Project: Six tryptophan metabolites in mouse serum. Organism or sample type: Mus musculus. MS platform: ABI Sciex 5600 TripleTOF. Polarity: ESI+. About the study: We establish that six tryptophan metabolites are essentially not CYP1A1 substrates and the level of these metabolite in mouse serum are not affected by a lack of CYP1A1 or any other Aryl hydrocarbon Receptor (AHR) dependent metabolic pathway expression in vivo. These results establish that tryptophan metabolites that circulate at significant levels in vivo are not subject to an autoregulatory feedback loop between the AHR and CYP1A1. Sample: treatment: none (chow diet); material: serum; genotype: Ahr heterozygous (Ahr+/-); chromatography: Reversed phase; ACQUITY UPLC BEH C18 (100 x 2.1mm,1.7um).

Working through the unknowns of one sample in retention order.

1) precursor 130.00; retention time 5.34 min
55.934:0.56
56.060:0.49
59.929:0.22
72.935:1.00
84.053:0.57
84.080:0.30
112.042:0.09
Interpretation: Reads as inorganic or metal-containing ion. (p = 0.80)

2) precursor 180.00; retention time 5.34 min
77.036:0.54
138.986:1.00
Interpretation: Reads as inorganic or metal-containing ion. This scan alone may not settle the call. (p = 0.78)

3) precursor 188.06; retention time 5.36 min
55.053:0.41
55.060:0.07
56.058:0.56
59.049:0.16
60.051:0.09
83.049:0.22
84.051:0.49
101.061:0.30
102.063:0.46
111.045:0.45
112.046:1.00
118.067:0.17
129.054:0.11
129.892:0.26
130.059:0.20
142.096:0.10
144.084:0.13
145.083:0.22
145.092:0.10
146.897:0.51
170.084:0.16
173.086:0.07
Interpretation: Reads as inorganic or metal-containing ion. This scan alone may not settle the call. (p = 0.78)

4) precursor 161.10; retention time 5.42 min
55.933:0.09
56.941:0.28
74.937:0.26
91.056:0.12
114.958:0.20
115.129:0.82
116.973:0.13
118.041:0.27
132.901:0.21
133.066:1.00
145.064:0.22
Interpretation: Reads as inorganic or metal-containing ion. This scan alone may not settle the call. (p = 0.78)

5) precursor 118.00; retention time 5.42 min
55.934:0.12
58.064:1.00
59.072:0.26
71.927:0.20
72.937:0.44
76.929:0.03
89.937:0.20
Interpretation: Reads as inorganic or metal-containing ion. (p = 0.80)

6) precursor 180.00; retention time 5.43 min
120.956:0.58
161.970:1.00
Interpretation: Reads as inorganic or metal-containing ion. This scan alone may not settle the call. (p = 0.78)

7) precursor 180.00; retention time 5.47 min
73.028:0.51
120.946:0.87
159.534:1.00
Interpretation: Reads as inorganic or metal-containing ion. This scan alone may not settle the call. (p = 0.78)

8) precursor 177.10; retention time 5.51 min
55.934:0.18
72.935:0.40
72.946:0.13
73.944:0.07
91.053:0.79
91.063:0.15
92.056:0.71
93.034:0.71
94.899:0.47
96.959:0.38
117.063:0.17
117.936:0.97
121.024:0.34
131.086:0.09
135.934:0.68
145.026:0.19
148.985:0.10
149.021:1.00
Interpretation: Reads as inorganic or metal-containing ion. This scan alone may not settle the call. (p = 0.78)

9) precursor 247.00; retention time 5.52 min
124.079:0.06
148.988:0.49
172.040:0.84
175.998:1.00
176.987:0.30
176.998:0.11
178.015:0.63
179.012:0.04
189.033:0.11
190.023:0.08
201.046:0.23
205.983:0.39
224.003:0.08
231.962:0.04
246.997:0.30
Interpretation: Reads as inorganic or metal-containing ion. This scan alone may not settle the call. (p = 0.78) The spectrum may be mixed.

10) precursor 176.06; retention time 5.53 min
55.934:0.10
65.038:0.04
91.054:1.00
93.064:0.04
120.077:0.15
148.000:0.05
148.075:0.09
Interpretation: Reads as inorganic or metal-containing ion. This scan alone may not settle the call. (p = 0.78)

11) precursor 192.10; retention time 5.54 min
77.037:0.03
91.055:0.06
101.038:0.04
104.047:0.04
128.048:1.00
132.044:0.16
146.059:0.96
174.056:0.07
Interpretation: Reads as inorganic or metal-containing ion. This scan alone may not settle the call. (p = 0.78)

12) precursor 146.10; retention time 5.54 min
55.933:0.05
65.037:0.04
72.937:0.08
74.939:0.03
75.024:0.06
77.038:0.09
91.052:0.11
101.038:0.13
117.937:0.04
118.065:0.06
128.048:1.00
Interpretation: Reads as inorganic or metal-containing ion. This scan alone may not settle the call. (p = 0.78)

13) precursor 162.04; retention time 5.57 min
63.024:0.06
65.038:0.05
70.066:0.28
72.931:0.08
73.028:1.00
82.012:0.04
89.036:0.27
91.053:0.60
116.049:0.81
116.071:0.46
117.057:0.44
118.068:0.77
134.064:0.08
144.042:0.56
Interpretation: Small ions: 73.028 C3H5O2+. Formula: undetermined. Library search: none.

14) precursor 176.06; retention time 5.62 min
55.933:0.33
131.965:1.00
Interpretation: Reads as inorganic or metal-containing ion. This scan alone may not settle the call. (p = 0.78)

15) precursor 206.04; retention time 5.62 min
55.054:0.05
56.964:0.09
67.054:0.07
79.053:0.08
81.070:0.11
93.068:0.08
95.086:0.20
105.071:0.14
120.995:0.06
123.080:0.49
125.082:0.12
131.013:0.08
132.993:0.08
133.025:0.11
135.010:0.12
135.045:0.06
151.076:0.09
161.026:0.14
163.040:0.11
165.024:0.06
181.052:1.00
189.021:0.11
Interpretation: Small ions: 55.054 C4H7+. Formula: undetermined. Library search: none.

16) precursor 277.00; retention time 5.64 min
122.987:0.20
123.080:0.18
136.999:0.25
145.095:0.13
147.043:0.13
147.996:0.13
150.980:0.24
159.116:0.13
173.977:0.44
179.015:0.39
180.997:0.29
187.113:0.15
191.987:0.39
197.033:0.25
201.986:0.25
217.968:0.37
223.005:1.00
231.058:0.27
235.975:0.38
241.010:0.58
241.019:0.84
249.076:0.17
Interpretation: Reads as inorganic or metal-containing ion. This scan alone may not settle the call. (p = 0.78)

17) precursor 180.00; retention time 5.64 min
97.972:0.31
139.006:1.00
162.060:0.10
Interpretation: Reads as inorganic or metal-containing ion. This scan alone may not settle the call. (p = 0.78)

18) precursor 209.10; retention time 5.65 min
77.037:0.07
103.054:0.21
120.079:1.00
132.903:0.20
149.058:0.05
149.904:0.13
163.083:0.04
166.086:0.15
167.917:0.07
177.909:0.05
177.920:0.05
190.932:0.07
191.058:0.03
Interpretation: Reads as inorganic or metal-containing ion. This scan alone may not settle the call. (p = 0.78)

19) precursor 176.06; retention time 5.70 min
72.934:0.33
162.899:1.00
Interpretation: Reads as inorganic or metal-containing ion. This scan alone may not settle the call. (p = 0.78)

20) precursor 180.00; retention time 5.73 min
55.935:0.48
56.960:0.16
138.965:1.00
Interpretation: Reads as inorganic or metal-containing ion. This scan alone may not settle the call. (p = 0.78)

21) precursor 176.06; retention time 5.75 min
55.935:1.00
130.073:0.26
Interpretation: Reads as inorganic or metal-containing ion. This scan alone may not settle the call. (p = 0.78)

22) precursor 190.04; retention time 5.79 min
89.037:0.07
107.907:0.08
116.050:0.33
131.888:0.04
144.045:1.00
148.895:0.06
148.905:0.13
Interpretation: Reads as inorganic or metal-containing ion. This scan alone may not settle the call. (p = 0.78)
